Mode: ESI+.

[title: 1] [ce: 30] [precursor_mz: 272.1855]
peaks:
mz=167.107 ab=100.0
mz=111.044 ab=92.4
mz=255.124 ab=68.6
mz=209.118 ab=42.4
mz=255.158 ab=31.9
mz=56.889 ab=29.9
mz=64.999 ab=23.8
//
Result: Ion formula C14H26NO4+; adduct and structure open. A better scan would help confirm this. Confidence 0.93. The spectrum may be mixed. Retention time: 1723 s.
Peaks:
- 255.158 C14H23O4+ (loss of NH3)
- 209.118 C12H17O3+ (loss of C2H9NO)
- 167.107 C10H15O2+ (loss of C4H11NO2)
- 111.044 C6H7O2+ (loss of C8H19NO2)

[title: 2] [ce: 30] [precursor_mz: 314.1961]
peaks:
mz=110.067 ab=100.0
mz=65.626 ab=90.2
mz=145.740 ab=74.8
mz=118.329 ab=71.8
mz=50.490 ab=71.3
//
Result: Tentative composition C16H28NO5+. Another ion of the same compound would help confirm this. Much of the strong signal is not assigned to this ion. The spectrum may be mixed. Retention time: 1723 s.

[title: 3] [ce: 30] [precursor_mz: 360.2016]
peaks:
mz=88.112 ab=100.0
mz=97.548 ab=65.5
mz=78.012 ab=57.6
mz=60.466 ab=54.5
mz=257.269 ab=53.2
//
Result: Tentative composition C17H30NO7+. A better scan would help confirm this. Much of the strong signal is not assigned to this ion. The spectrum may be mixed. Retention time: 1723 s.

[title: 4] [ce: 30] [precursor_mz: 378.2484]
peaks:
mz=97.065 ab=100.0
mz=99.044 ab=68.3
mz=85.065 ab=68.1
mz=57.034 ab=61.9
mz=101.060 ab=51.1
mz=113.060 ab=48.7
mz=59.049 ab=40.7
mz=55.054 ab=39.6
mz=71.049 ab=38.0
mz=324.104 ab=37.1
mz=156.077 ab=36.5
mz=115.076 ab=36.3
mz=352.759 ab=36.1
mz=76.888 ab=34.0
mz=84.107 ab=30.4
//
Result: Tentative composition C18H36NO7+. Confidence 0.54. The spectrum may be mixed. Retention time: 1723 s.
Peaks:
- 115.076 C6H11O2+
- 113.060 C6H9O2+
- 101.060 C5H9O2+
- 99.044 C5H7O2+
- 97.065 C6H9O+
- 85.065 C5H9O+
- 71.049 C4H7O+
- 59.049 C3H7O+
- 57.034 C3H5O+
- 55.054 C4H7+

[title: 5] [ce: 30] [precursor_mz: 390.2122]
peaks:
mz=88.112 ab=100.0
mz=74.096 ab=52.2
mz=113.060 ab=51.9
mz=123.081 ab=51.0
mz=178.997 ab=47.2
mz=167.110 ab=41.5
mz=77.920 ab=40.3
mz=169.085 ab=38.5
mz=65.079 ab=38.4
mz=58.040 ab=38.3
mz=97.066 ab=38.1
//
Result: Tentative composition C18H32NO8+. Confidence 0.62. The spectrum may be mixed. Retention time: 1723 s.
Peaks:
- 169.085 C9H13O3+
- 123.081 C8H11O+
- 113.060 C6H9O2+

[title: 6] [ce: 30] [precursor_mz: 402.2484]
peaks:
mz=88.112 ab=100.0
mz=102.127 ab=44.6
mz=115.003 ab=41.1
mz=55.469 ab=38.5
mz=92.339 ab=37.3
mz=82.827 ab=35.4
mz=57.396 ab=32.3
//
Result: Ion formula C20H36NO7+; adduct and structure open. Another ion of the same compound would help confirm this. Confidence 0.91. The spectrum may be mixed. Retention time: 1723 s.
Peaks:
- 115.003 C4H3O4+
- 102.127 C6H16N+
- 88.112 C5H14N+

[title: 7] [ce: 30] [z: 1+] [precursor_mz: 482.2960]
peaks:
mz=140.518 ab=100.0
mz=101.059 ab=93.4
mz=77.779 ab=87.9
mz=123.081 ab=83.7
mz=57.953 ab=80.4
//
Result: Tentative composition C22H44NO10+. Another ion of the same compound would help confirm this. Much of the strong signal is not assigned to this ion. Retention time: 1724 s.

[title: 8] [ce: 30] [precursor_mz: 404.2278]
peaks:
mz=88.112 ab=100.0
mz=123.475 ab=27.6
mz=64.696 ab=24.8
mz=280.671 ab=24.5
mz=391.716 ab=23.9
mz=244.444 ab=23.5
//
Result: Tentative composition C19H34NO8+. A better scan would help confirm this. Much of the strong signal is not assigned to this ion. The spectrum may be mixed. Retention time: 1723 s.

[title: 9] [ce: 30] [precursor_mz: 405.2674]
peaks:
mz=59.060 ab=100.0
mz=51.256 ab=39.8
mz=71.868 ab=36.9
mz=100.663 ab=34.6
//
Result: Tentative composition C20H38NO7+. The selected precursor is its M+1 isotope peak. The spectrum may be mixed. Retention time: 1723 s.

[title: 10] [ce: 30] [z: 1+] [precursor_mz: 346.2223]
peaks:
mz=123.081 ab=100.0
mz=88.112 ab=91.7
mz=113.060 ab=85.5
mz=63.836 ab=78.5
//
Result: Tentative composition C17H32NO6+. A better scan would help confirm this. Confidence 0.89. Retention time: 1722 s.
Peaks:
- 123.081 C8H11O+
- 113.060 C6H9O2+
- 88.112 C5H14N+

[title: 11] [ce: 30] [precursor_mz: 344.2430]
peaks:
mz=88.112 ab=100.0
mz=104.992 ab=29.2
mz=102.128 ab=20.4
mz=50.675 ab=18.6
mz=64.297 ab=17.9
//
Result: Tentative composition C18H34NO5+. A better scan would help confirm this. Confidence 0.89. The spectrum may be mixed. Retention time: 1724 s.
Peaks:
- 102.128 C6H16N+
- 88.112 C5H14N+

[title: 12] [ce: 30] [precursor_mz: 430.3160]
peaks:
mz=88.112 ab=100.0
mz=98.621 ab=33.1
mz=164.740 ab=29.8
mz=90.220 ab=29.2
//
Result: Tentative composition C23H44NO6+. A better scan would help confirm this. Confidence 0.84. The spectrum may be mixed. Retention time: 1723 s.
Peaks:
- 88.112 C5H14N+

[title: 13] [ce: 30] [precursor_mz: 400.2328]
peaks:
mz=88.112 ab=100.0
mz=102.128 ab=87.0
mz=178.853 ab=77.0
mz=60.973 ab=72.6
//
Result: Tentative composition C20H34NO7+. A better scan would help confirm this. Confidence 0.77. The spectrum may be mixed. Retention time: 1724 s.
Peaks:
- 102.128 C6H16N+
- 88.112 C5H14N+

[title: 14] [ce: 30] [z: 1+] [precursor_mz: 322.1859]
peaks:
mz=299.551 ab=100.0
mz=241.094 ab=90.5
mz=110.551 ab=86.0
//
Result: Tentative composition C14H28NO7+. A better scan would help confirm this. Much of the strong signal is not assigned to this ion. Retention time: 1723 s.

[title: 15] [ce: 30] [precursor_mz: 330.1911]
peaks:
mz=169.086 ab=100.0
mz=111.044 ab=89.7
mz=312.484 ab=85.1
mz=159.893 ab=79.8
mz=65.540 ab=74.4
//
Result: Ion formula C16H28NO6+; adduct and structure open. Much of the strong signal is not assigned to this ion. The spectrum may be mixed. Retention time: 1724 s.

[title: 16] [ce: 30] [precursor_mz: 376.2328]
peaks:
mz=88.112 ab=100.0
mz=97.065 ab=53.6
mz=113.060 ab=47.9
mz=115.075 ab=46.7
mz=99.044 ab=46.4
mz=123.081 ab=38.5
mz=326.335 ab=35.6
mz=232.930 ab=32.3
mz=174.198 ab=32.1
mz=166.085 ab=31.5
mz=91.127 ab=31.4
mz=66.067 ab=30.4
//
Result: Tentative composition C18H34NO7+. Confidence 0.67. Retention time: 1722 s.
Peaks:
- 166.085 C9H12NO2+
- 123.081 C8H11O+
- 115.075 C6H11O2+
- 113.060 C6H9O2+
- 99.044 C5H7O2+
- 97.065 C6H9O+
- 88.112 C5H14N+

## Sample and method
Mass spectrometer: Thermo Orbitrap ID-X Tribrid
Run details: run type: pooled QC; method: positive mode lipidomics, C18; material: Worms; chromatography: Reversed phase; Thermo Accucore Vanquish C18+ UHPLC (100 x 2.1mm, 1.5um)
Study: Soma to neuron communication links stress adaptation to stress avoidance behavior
